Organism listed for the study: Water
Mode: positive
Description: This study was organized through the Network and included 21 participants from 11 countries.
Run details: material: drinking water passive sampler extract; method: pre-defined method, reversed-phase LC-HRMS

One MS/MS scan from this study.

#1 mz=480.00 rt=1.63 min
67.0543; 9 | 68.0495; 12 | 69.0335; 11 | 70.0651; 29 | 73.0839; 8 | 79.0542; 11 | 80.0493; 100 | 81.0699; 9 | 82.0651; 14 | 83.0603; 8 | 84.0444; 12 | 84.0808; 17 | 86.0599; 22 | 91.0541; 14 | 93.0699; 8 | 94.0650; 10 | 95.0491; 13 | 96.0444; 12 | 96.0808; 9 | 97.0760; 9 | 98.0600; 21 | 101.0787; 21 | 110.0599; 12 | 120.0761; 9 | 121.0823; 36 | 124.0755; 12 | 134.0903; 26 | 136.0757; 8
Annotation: Reads as inorganic or metal-containing ion. This scan alone may not settle the call.
